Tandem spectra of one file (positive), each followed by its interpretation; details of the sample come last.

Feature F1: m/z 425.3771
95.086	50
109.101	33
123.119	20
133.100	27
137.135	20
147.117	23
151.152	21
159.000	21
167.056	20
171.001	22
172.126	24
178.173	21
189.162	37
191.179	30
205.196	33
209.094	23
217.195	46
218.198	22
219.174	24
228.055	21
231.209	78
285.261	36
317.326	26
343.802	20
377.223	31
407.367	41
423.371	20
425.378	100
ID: Ion formula probably C30H49O+. Observed at 8.4 min.

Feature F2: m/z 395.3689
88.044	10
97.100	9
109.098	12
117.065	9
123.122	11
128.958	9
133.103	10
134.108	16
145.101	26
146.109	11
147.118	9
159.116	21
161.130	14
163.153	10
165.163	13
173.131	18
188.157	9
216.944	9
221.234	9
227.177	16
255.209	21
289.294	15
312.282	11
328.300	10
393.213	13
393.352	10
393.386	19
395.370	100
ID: Composition C29H47+; not identified further. Another ion of the same compound would help confirm this. Observed at 8.7 min.

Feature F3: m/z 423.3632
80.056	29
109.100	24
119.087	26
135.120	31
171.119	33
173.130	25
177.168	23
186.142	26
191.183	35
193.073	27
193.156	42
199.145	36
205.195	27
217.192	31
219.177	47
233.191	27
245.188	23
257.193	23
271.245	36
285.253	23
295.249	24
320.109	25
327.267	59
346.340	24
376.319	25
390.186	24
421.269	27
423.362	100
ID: Ion formula probably C30H47O+. Much of the strong signal is not assigned to this ion. Observed at 8.6 min.

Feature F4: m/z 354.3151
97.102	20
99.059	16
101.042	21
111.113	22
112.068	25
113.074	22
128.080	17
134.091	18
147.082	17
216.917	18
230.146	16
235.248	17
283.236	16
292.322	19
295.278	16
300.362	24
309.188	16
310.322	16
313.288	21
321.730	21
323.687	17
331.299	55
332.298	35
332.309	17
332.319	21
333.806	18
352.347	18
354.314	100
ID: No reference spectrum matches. No formula scored well. By mass alone: 97.102 C7H13+. Observed at 8.3 min.

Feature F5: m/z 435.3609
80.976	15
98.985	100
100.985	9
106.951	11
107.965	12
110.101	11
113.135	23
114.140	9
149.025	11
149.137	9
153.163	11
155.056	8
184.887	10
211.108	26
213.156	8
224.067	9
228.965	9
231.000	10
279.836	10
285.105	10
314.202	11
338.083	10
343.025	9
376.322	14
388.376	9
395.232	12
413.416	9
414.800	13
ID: [M+H]+ of C24H51O4P; best candidate, uncertain: Tris(2-ethylhexyl)phosphate, CCCCC(CC)COP(=O)(OCC(CC)CCCC)OCC(CC)CCCC. Observed at 9.2 min.

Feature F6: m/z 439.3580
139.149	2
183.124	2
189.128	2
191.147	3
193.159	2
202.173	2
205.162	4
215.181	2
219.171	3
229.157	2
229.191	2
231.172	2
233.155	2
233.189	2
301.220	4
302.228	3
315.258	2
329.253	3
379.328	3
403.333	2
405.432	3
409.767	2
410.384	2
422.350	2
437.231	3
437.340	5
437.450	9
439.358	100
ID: Ion formula probably C30H47O2+. Observed at 8.5 min.

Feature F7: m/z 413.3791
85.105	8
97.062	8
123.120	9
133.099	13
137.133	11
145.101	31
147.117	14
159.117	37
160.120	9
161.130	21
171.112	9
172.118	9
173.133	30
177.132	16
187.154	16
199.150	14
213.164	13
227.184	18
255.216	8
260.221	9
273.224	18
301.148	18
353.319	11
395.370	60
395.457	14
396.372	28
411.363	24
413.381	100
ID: Composition C29H49O+; not identified further. Observed at 8.6 min.

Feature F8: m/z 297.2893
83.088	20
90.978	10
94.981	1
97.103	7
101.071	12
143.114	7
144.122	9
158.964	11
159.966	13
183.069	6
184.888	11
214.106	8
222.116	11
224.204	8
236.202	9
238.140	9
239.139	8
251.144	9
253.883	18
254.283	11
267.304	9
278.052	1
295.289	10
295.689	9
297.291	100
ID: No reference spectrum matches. No formula scored well. Precursor loses HNCO to 254.283. By mass alone: 101.071 C4H9N2O+. Observed at 9.9 min.

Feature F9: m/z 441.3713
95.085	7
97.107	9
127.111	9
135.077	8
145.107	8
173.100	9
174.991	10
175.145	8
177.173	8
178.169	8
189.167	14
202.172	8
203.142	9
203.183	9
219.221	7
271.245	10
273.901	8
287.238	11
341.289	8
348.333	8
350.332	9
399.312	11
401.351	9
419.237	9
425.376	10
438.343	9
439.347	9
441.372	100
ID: Ion formula probably C30H49O2+. The call may need more than this one scan. Observed at 8.4 min.

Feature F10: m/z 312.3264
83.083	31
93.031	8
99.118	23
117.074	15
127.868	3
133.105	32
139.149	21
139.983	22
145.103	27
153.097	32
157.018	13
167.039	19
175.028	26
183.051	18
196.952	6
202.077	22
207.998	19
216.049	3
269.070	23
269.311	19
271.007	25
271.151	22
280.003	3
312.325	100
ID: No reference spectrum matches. No formula scored well. By mass alone: 139.149 C10H19+, 99.118 C7H15+. Observed at 8.6 min.

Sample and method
Sample origin: Homo sapiens
Acquired on: maXis
Preparation in this study: Skin swabs extracted; C18 reversed-phase LC-MS/MS, positive mode, maXis qTOF.
Material: skin swab
Method: C18 reversed-phase, positive mode, maXis
Study: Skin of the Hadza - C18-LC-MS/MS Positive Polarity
Keywords: food, honey, plants, environment
